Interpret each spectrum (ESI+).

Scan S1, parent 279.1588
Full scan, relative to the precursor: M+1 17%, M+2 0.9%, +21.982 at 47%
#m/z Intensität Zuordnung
55.0544 2
57.0701 5 C4H9+
65.0387 1
67.0543 26 C5H7+
69.0699 3
71.0491 2
79.0542 5 C6H7+
81.0698 28 C6H9+ loss of C10H14O4
83.0855 2
91.0541 2
93.0698 5 C7H9+ loss of C9H14O4
95.0490 1
95.0855 23 C7H11+ loss of C9H12O4
97.0647 2
105.0698 1
107.0855 3
109.1012 9 C8H13+ loss of C8H10O4
113.0595 1
121.0284 4 C7H5O2+ loss of C9H18O2
121.1011 3
123.1168 6 C9H15+ loss of C7H8O4
131.0855 2
135.1167 2
137.1324 3
149.0233 100 C8H5O3+ loss of C8H18O
149.0959 1
149.1324 1
151.1480 1
167.0339 3
173.1327 2
177.1273 1
187.1482 1
219.0571 1
223.0752 1
261.2207 1
Interpretation: C16H23O4+; most likely C16H22O4 as [M+H]+. No structure assigned. Likely class: Benzene and substituted derivatives. Confidence 0.94. Retention 527 s. Energy setting: 40.
Ranked candidates for C16H22O4 [M+H]+: Dibutyl phthalate, CCCCOC(=O)c1ccccc1C(=O)OCCCC 30% | Diisobutyl phthalate, CC(C)COC(=O)c1ccccc1C(=O)OCC(C)C 8% | not listed 62%

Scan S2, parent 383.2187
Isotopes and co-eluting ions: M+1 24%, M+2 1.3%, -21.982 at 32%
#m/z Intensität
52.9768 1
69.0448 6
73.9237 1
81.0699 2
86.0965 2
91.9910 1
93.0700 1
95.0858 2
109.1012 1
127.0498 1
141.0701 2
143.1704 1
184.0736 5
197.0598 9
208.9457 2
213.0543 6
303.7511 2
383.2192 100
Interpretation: By mass alone: 141.0701 C11H9+, 127.0498 C5H7N2O2+, 109.1012 C8H13+, 95.0858 C7H11+, 93.0700 C7H9+, 86.0965 C5H12N+, 81.0699 C6H9+, 69.0448 C3H5N2+. Retention 528 s. Energy setting: 40.

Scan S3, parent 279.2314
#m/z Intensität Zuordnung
55.0544 3
57.0701 5 C4H9+
65.0387 2
67.0543 60 C5H7+
69.0700 6 C5H9+
79.0542 9 C6H7+
81.0699 66 C6H9+ loss of C12H22O2
83.0855 4
91.0542 3
93.0699 10 C7H9+ loss of C11H22O2
95.0855 54 C7H11+ loss of C11H20O2
97.1013 2
105.0700 2
107.0855 6 C8H11+ loss of C10H20O2
109.1012 23 C8H13+ loss of C10H18O2
119.0855 2
121.0284 3
121.1011 5 C9H13+ loss of C9H18O2
123.1168 15 C9H15+ loss of C9H16O2
131.0855 4
133.1011 2
135.1168 4 C10H15+ loss of C8H16O2
137.1325 7 C10H17+ loss of C8H14O2
149.0233 100
149.1324 4
151.1482 3
159.1169 3
167.0338 3
173.1324 4
187.1480 2
195.1384 3
209.1536 3
223.1690 3
243.2106 3
261.2210 3
279.2313 23 C18H31O2+ precursor
Interpretation: Ion formula C18H31O2+; adduct and structure open. Likely class: Fatty Acyls. Confidence 1.00. The spectrum may be mixed. Retention 528 s. Energy setting: 40.

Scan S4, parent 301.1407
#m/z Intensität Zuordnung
67.0543 38 C5H7+
79.0542 46 C6H7+
81.0699 45 C6H9+
91.0542 69 C7H7+
93.0699 54 C7H9+
95.0855 29 C7H11+
105.0699 65 C8H9+ loss of C8H13NaO4
107.0855 32 C8H11+ loss of C8H11NaO4
109.1011 16 C8H13+ loss of C8H9NaO4
117.0698 70 C9H9+ loss of C7H13NaO4
119.0855 60 C9H11+ loss of C7H11NaO4
121.1012 31 C9H13+ loss of C7H9NaO4
129.0698 28 C10H9+ loss of C6H13NaO4
131.0855 97 C10H11+ loss of C6H11NaO4
133.1011 45 C10H13+ loss of C6H9NaO4
135.1168 20 C10H15+ loss of C6H7NaO4
143.0856 25 C11H11+ loss of C5H11NaO4
145.1012 63 C11H13+ loss of C5H9NaO4
147.1168 23 C11H15+ loss of C5H7NaO4
155.0856 18 C12H11+ loss of C4H11NaO4
157.1013 25 C12H13+ loss of C4H9NaO4
159.1168 70 C12H15+ loss of C4H7NaO4
161.1324 14 C12H17+ loss of C4H5NaO4
169.1008 13 C13H13+ loss of C3H9NaO4
171.1167 32 C13H15+ loss of C3H7NaO4
173.1324 54 C13H17+ loss of C3H5NaO4
181.1011 13 C14H13+ loss of C2H9NaO4
183.1166 12 C14H15+ loss of C2H7NaO4
185.1325 23 C14H17+ loss of C2H5NaO4
187.1484 16 C14H19+ loss of C2H3NaO4
199.1480 19 C15H19+ loss of CH3NaO4
223.1479 14
241.1948 12
265.1949 22
283.2050 33
301.1405 100 C16H22NaO4+ precursor
Interpretation: C16H22NaO4+; most likely C16H22O4 as [M+Na]+. No structure assigned. Confidence 0.88. The spectrum may be mixed. Retention 529 s. Energy setting: 40.

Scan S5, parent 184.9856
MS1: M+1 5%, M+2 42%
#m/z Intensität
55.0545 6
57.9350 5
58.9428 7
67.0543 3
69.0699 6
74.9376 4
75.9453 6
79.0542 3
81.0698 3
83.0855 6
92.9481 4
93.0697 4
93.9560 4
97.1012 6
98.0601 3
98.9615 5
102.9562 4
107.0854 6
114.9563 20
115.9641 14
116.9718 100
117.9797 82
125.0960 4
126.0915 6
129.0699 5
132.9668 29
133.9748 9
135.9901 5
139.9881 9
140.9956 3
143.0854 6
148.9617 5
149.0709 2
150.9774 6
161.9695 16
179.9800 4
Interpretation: Likely inorganic or metal-containing ion. Confidence 0.80. Retention 530 s. Energy setting: 40.

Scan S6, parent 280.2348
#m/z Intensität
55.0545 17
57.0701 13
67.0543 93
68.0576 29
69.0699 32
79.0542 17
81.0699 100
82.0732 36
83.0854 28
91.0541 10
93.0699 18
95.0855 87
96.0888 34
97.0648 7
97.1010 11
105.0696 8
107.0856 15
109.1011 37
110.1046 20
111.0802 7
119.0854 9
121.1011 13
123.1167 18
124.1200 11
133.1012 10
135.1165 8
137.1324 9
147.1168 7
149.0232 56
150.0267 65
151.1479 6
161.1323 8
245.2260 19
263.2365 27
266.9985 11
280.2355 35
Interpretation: Ion formula C18H31O2+; adduct and structure open. Likely class: Fatty Acyls. The selected precursor is its M+1 isotope peak. Confidence 0.98. The spectrum may be mixed. Retention 530 s. Energy setting: 40.

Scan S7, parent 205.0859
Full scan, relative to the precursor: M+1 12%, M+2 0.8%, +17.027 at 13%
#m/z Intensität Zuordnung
57.0701 4 C4H9+ loss of C8H4O3
65.0387 4
79.0542 1
81.0700 1
93.0335 1
111.0439 2
121.0284 10 C7H5O2+ loss of C5H8O
121.0395 2
121.1012 1
145.1012 2
149.0233 100 C8H5O3+ loss of C4H8
150.0266 3
167.0336 3
177.9563 2
181.9878 1
Interpretation: Tentatively Monobutyl phthalate, CCCCOC(=O)c1ccccc1C(=O)O (C12H14O4, [M+H-H2O]+). Likely class: Benzene and substituted derivatives. Confidence 0.69. Retention 530 s. Energy setting: 40.
Ranked candidates for C12H14O4 [M+H-H2O]+: Monobutyl phthalate, CCCCOC(=O)c1ccccc1C(=O)O 69% | not listed 31%

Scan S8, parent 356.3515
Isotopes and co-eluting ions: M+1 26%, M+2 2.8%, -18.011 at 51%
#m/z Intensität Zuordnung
55.0545 4 C4H7+
57.0701 1 C4H9+
58.0653 1 C3H8N+
67.0544 1 C5H7+
69.0699 5 C5H9+
70.0652 7 C4H8N+
71.0855 1 C5H11+
79.0541 1 C6H7+
83.0855 4 C6H11+
88.0757 10 C4H10NO+
89.0854 1
89.0883 1
91.0543 1 C7H7+
91.0573 1
93.0700 1 C7H9+
95.0854 1 C7H11+
97.1012 1 C7H13+
102.0914 2 C5H12NO+
106.0863 6 C4H12NO2+
109.1012 1 C8H13+
119.0852 1 C9H11+
123.1167 1 C9H15+
294.3156 1 C20H40N+ loss of C2H6O2
312.3254 1 C20H42NO+ loss of C2H4O
338.3410 7 C22H44NO+ loss of H2O
356.3514 100 C22H46NO2+ precursor
Interpretation: Likely n-oleyldiethanolamine, CCCCCCCCC=CCCCCCCCCN(CCO)CCO or a close isomer (C22H45NO2, [M+H]+). Confidence 0.71. Retention 532 s. Energy setting: 40.
Ranked candidates for C22H45NO2 [M+H]+: n-oleyldiethanolamine, CCCCCCCCC=CCCCCCCCCN(CCO)CCO 71% | not listed 29%

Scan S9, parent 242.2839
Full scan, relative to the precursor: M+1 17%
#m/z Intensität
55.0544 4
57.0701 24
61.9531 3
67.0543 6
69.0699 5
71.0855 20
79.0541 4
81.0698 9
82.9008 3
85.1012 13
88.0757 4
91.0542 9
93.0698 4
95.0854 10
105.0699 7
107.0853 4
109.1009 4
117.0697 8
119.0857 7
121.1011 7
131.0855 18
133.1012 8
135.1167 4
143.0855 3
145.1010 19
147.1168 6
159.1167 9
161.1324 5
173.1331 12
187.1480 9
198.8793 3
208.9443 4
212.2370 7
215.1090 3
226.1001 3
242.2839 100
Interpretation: Ion formula C16H36N+; adduct and structure open. Retention 533 s. Energy setting: 40.

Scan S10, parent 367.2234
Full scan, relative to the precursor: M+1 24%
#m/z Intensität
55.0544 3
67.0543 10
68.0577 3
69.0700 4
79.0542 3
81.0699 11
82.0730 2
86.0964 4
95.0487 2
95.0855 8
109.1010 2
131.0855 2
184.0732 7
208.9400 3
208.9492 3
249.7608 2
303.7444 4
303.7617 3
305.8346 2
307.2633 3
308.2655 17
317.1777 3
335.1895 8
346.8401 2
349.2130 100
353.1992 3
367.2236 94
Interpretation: Candidate ion formulas, none certain: C17H36O6P+ 0.50; C19H31N2O5+ 0.24. The first would be C17H35O6P as [M+H]+. Assuming C17H36O6P+: fragments: 349.2130 C17H34O5P+, 95.0855 C7H11+, 81.0699 C6H9+, 69.0700 C5H9+, 67.0543 C5H7+. Losses from the precursor: H2O to 349.2130. Retention 533 s. Energy setting: 40.

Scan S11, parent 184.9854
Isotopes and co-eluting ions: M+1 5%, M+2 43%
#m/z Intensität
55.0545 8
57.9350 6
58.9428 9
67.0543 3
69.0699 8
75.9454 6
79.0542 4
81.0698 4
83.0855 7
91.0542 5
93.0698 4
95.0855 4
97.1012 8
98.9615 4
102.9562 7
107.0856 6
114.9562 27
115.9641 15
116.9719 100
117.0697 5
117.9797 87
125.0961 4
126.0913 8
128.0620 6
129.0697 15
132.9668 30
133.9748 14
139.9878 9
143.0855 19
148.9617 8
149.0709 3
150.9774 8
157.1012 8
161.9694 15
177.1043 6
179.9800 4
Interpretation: Likely inorganic or metal-containing ion. Confidence 0.80. Retention 535 s. Energy setting: 40.

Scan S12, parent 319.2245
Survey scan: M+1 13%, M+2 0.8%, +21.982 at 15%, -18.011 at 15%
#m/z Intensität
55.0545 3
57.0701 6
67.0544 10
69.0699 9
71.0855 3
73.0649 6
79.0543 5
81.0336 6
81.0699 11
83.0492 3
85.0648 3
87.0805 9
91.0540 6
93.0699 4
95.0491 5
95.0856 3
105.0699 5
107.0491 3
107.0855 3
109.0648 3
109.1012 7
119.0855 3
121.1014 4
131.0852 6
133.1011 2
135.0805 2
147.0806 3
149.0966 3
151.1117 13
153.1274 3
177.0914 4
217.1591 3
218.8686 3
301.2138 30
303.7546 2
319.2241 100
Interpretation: Losses from the precursor: H2O to 301.2138. By mass alone: 153.1274 C10H17O+, 151.1117 C10H15O+, 131.0852 C10H11+, 121.1014 C9H13+, 119.0855 C9H11+, 109.1012 C8H13+, 109.0648 C7H9O+, 107.0855 C8H11+, 107.0491 C7H7O+, 105.0699 C8H9+, 95.0856 C7H11+, 95.0491 C6H7O+, 93.0699 C7H9+, 91.0540 C7H7+, 87.0805 C5H11O+, 85.0648 C5H9O+, 83.0492 C5H7O+, 81.0699 C6H9+, 81.0336 C5H5O+, 79.0543 C6H7+, 73.0649 C4H9O+, 71.0855 C5H11+, 69.0699 C5H9+, 67.0544 C5H7+, 57.0701 C4H9+, 55.0545 C4H7+. Possible markers: 91.0540 (benzyl or tropylium). Retention 538 s. Energy setting: 40.

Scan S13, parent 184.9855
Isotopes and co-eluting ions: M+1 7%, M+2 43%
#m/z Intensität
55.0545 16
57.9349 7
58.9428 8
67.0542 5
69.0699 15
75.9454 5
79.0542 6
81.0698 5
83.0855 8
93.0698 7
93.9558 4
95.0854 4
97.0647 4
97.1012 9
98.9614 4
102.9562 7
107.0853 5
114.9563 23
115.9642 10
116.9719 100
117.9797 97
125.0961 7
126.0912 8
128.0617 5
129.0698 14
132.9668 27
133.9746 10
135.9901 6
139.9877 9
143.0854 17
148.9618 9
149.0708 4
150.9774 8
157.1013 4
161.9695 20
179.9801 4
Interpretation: Likely inorganic or metal-containing ion. Confidence 0.80. Retention 539 s. Energy setting: 40.

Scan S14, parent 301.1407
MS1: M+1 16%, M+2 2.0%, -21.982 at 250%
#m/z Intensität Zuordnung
67.0543 4 C5H7+
69.0699 8 C5H9+
73.8869 4
79.0541 7 C6H7+
81.0698 8 C6H9+
91.0543 8 C7H7+
95.0855 12 C7H11+
105.0699 15 C8H9+ loss of C8H13NaO4
109.1012 11 C8H13+ loss of C8H9NaO4
117.0698 16 C9H9+ loss of C7H13NaO4
119.0855 6 C9H11+ loss of C7H11NaO4
129.0698 9 C10H9+ loss of C6H13NaO4
131.0855 22 C10H11+ loss of C6H11NaO4
132.0033 4
133.1012 32 C10H13+ loss of C6H9NaO4
135.0804 5 C9H11O+ loss of C7H11NaO3
141.0700 4 C11H9+ loss of C5H13NaO4
143.0856 10 C11H11+ loss of C5H11NaO4
145.1010 5 C11H13+ loss of C5H9NaO4
147.1169 8 C11H15+ loss of C5H7NaO4
157.1012 8 C12H13+ loss of C4H9NaO4
159.1167 5 C12H15+ loss of C4H7NaO4
167.9843 4
171.1170 4 C13H15+ loss of C3H7NaO4
173.1325 32 C13H17+ loss of C3H5NaO4
185.1324 7 C14H17+ loss of C2H5NaO4
187.1479 4 C14H19+ loss of C2H3NaO4
199.1475 4 C15H19+ loss of CH3NaO4
208.9492 4
214.8740 4
218.8687 18
220.8839 10
254.3148 4
255.2111 8
283.2047 5
301.1406 100 C16H22NaO4+ precursor
Interpretation: Ion formula probably C16H22NaO4+. Confidence 0.54. Retention 540 s. Energy setting: 40.

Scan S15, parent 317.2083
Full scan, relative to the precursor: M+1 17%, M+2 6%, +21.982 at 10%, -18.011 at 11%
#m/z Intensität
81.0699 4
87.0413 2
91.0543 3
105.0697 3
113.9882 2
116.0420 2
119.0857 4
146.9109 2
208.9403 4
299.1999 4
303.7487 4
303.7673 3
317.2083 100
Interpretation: Ion formula C18H30NaO3+; adduct and structure open. Another ion of the same compound would help confirm this. Retention 540 s. Energy setting: 40.

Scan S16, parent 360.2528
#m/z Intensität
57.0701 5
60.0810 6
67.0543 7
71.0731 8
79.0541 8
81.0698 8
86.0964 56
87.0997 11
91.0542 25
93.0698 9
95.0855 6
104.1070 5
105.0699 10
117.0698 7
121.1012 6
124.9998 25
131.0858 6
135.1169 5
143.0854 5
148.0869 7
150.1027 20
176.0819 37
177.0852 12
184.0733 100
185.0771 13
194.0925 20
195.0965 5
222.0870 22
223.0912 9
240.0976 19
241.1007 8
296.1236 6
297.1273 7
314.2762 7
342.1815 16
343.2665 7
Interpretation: By mass alone: 148.0869 C8H10N3+, 135.1169 C10H15+, 131.0858 C10H11+, 121.1012 C9H13+, 117.0698 C9H9+, 105.0699 C8H9+, 95.0855 C7H11+, 93.0698 C7H9+, 91.0542 C7H7+, 86.0964 C5H12N+, 81.0698 C6H9+, 79.0541 C6H7+, 67.0543 C5H7+, 60.0810 C3H10N+, 57.0701 C4H9+. Possible markers: 91.0542 (benzyl or tropylium). The spectrum may be mixed. Retention 540 s. Energy setting: 40.

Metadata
Organism or sample type: Homo sapiens
Acquired on: Thermo Q Exactive HF-X Orbitrap
Run details: treatment: beta-glucan; method: reversed phase C18, positive mode; material: monocytes (cultured cells); chromatography: Reversed phase; ACQUITY UPLC BEH C18 (100 x 2.1mm,1.7um); sample source: Cultured cells
Title: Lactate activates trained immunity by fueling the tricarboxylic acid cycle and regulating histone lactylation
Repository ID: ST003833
